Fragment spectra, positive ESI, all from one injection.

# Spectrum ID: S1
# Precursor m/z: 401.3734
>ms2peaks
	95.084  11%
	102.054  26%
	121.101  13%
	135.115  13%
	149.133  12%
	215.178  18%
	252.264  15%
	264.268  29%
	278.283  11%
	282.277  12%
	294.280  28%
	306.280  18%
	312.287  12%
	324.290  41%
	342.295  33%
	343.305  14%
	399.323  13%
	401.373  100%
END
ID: Tentatively the lipid Cer 23:1;O2 (C23H45NO3, [M+NH4]+). RT 186 s.

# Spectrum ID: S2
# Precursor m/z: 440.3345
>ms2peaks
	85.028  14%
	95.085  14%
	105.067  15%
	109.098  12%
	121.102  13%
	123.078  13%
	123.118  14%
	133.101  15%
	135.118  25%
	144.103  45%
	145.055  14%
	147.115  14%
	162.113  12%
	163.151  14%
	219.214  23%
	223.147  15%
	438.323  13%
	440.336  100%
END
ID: Ion formula probably C25H46NO5+. A better scan would help confirm this. RT 188 s.

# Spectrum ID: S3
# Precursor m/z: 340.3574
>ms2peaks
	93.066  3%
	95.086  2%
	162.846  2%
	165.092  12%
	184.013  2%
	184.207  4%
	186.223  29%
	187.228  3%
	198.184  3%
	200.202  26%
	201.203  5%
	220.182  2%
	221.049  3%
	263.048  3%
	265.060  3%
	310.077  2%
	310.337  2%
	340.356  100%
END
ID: Ion formula probably C22H46NO+. RT 191 s.

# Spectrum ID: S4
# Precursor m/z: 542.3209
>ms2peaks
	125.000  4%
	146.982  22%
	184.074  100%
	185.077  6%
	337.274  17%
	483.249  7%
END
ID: Ion formula probably C26H50NNaO7P+. Class: Glycerophospholipids. (p = 0.87). RT 199 s.
Peaks:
146.982 C2H5NaO4P+
337.274 C21H37O3+
483.249 C23H41NaO7P+ (loss of C3H9N)

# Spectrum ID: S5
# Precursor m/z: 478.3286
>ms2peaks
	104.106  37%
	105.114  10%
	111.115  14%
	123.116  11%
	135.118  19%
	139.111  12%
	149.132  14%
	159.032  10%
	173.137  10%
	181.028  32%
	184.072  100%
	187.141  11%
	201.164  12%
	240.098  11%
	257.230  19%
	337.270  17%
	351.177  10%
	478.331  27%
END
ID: Ion formula probably C24H49NO6P+. Class: Glycerophospholipids. (p = 0.86). RT 204 s.
Peaks:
123.116 C9H15+
139.111 C9H15O+
149.132 C11H17+
184.072 C5H15NO4P+
201.164 C15H21+
240.098 C8H19NO5P+
478.331 C24H49NO6P+ (precursor)

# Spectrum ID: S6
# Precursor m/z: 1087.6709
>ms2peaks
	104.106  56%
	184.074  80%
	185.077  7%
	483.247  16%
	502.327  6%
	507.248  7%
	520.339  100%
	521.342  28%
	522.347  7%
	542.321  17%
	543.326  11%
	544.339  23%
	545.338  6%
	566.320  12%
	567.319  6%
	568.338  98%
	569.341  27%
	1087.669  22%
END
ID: Ion formula probably C56H101N2O14P2+. Another ion of the same compound would help confirm this. Much of the strong signal is not assigned to this ion. RT 205 s.

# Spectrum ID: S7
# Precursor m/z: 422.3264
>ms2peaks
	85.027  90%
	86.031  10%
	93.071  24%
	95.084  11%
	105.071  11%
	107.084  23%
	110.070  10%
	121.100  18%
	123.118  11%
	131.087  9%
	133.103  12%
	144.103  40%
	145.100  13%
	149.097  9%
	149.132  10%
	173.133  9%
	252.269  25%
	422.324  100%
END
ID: Ion formula C25H44NO4+; adduct and structure open. A better scan would help confirm this. RT 206 s.

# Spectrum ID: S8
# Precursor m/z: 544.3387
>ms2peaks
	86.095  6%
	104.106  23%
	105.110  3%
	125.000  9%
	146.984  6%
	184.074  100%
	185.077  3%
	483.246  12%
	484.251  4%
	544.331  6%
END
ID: Tentatively the lipid LPC 20:4 (C28H50NO7P, [M+H]+). (p = 0.68). RT 207 s.
Peaks:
86.095 C5H12N+
104.106 C5H14NO+
125.000 C2H6O4P+
146.984 C4H4O4P+
184.074 C5H15NO4P+

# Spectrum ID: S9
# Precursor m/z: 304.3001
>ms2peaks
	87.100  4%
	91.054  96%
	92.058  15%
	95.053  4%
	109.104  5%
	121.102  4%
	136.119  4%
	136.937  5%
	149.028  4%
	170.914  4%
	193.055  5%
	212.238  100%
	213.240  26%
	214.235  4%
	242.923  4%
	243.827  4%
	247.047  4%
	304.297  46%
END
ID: Ion formula C21H38N+; adduct and structure open. Class: Benzene and substituted derivatives. A better scan would help confirm this. (p = 0.98). RT 208 s.
Peaks:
91.054 C7H7+
121.102 C9H13+
212.238 C14H30N+ (loss of C7H8)
304.297 C21H38N+ (precursor)

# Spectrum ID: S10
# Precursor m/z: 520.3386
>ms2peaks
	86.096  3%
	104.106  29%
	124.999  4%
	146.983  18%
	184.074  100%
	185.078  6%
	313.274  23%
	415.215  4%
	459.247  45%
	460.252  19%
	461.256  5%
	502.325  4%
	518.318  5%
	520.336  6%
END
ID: Tentatively the lipid LPC 18:2 (C26H50NO7P, [M+H]+). (p = 0.53). RT 215 s.
Peaks:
104.106 C5H14NO+
124.999 C2H6O4P+
184.074 C5H15NO4P+
313.274 C19H37O3+
520.336 C26H51NO7P+ (precursor)

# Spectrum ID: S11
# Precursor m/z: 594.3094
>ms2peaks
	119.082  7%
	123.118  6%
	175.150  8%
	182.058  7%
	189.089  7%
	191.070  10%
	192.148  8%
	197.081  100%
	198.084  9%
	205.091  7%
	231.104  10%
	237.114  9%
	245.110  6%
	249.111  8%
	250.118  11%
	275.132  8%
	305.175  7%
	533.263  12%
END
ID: Small ions: 123.118 C9H15+, 119.082 C4H11N2O2+. No confident formula. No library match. RT 215 s.

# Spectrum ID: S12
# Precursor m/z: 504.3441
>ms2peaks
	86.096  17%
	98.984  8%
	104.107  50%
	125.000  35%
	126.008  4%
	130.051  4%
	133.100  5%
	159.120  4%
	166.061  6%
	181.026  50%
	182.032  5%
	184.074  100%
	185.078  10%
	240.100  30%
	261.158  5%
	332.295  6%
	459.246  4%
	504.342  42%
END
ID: Tentatively the lipid LPC O-18:3 (C26H50NO6P, [M+H]+). (p = 0.52). RT 215 s.
Peaks:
86.096 C5H12N+
98.984 H4O4P+
104.107 C5H14NO+
125.000 C2H6O4P+
181.026 C5H10O5P+
184.074 C5H15NO4P+
240.100 C8H19NO5P+
332.295 C22H38NO+
504.342 C26H51NO6P+ (precursor)

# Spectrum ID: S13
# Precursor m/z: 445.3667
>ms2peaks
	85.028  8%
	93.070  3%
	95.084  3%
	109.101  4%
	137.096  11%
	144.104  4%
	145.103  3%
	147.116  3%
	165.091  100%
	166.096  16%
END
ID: C29H49O3+; most likely C29H48O3 as [M+H]+. No structure assigned. Class: Prenol lipids. A better scan would help confirm this. (p = 0.85). RT 221 s.
Peaks:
85.028 C4H5O2+
137.096 C9H13O+
165.091 C10H13O2+
Ranked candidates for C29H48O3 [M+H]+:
0.08 Cc1c(C)c2c(c(C)c1O)CCC(C)(CCCC(C)CCCC(C)CCCC(C)C=O)O2 (in silico)
0.04 Cc1c(C)c2c(c(C)c1O)CCC(C)(CCCC(C)CCCC(C)CCCC1(C)CO1)O2 (in silico)
0.03 Cc1c(C)c2c(c(C)c1O)CC(=O)C(C)(CCCC(C)CCCC(C)CCCC(C)C)O2
0.85 not listed

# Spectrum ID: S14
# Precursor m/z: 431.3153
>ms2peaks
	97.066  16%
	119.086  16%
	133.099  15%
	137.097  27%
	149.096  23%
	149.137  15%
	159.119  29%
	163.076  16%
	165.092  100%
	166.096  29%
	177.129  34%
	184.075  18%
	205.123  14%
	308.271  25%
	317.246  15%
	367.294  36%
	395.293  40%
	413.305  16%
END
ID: Ion formula C27H43O4+; adduct and structure open. RT 222 s.

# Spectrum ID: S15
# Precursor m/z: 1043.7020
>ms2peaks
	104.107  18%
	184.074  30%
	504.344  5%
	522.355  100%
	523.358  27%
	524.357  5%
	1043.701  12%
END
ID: Ion formula C52H105N2O14P2+; adduct and structure open. Much of the strong signal is not assigned to this ion. RT 227 s.

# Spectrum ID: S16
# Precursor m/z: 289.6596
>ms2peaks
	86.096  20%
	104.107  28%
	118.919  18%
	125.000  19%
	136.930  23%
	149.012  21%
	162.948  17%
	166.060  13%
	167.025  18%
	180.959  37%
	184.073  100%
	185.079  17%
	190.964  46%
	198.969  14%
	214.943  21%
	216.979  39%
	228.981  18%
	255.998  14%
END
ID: Small ions: 86.096 C5H12N+. No confident formula. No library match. RT 228 s.

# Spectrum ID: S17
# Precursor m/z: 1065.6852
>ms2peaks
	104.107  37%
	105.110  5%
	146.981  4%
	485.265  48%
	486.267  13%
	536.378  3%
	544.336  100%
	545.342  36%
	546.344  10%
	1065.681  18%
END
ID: Ion formula C52H104N2NaO14P2+; adduct and structure open. Much of the strong signal is not assigned to this ion. RT 229 s.

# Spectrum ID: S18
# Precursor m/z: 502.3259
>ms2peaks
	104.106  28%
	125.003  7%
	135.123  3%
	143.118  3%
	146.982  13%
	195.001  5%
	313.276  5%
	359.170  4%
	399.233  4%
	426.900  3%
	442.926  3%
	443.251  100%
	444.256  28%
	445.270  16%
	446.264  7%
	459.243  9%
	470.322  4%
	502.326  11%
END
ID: C24H50NNaO6P+; most likely C24H50NO6P as [M+Na]+. No structure assigned. Class: Glycerophospholipids. (p = 0.94). RT 230 s.
Peaks:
104.106 C5H14NO+
146.982 C2H5NaO4P+
443.251 C21H41NaO6P+ (loss of C3H9N)
445.270 C21H43NaO6P+ (loss of C3H7N)
446.264 C20H42NNaO6P+ (loss of C4H8)
502.326 C24H50NNaO6P+ (precursor)

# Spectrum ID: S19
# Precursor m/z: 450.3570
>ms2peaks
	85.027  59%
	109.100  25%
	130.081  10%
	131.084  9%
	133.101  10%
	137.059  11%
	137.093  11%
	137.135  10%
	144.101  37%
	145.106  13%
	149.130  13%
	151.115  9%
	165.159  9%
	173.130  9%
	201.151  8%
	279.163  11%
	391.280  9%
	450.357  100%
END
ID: Ion formula probably C27H48NO4+. RT 236 s.

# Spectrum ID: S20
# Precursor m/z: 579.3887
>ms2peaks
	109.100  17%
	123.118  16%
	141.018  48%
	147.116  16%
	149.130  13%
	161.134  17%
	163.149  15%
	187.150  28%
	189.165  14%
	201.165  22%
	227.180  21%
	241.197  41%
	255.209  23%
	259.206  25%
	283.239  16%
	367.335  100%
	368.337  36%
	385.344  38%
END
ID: Ion formula C33H55O8+; adduct and structure open. RT 236 s.

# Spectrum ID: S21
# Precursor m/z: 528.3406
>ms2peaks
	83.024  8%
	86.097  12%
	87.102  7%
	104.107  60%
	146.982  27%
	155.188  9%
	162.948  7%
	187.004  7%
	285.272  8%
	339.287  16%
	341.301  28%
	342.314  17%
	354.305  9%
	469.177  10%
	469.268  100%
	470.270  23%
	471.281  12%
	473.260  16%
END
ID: Tentatively the lipid LPC O-18:2 (C26H52NO6P, [M+Na]+). (p = 0.59). RT 240 s.
Peaks:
86.097 C5H12N+
104.107 C5H14NO+
146.982 C2H5NaO4P+
339.287 C19H40NaO3+
469.268 C23H43NaO6P+ (loss of C3H9N)

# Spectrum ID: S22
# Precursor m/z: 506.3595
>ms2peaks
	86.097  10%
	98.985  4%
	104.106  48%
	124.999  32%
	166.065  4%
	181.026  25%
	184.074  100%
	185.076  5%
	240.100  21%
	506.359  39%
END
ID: Tentatively the lipid LPC O-18:2 (C26H52NO6P, [M+H]+). (p = 0.51). RT 241 s.
Peaks:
86.097 C5H12N+
98.985 H4O4P+
104.106 C5H14NO+
124.999 C2H6O4P+
181.026 C5H10O5P+
184.074 C5H15NO4P+
240.100 C8H19NO5P+
506.359 C26H53NO6P+ (precursor)

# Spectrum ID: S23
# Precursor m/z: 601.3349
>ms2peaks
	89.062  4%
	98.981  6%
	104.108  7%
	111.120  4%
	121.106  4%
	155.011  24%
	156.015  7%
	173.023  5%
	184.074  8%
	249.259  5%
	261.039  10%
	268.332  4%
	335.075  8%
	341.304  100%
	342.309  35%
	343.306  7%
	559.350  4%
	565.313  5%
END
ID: Probably LPI 18:0, C27H53O12P, as [M+H]+. A better scan would help confirm this. (p = 0.71). RT 245 s.
Peaks:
155.011 C3H8O5P+
261.039 C13H9O6+
335.075 C9H20O11P+
341.304 C21H41O3+
565.313 C27H50O10P+ (loss of 2 H2O)

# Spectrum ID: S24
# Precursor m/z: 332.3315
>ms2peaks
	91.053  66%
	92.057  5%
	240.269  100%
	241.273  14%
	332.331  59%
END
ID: Ion formula C23H42N+; adduct and structure open. Class: Benzene and substituted derivatives. A better scan would help confirm this. (p = 0.97). RT 246 s.
Peaks:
91.053 C7H7+
240.269 C16H34N+ (loss of C7H8)
332.331 C23H42N+ (precursor)

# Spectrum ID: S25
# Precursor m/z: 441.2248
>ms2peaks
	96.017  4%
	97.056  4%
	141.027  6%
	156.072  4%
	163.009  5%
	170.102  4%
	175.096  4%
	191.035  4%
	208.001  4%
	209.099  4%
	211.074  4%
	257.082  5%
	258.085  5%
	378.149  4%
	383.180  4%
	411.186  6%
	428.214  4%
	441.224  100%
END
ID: Ion formula probably C24H34NaO6+. A better scan would help confirm this. RT 247 s.

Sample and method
Organism or sample type: Mus musculus
Acquired on: impact
Material: feces
Genotype: ApoE knockout
Study: ApoE-Knockout Mice Hypoxia Antibiotics
Tags: Fecal, Mouse, Hypoxia
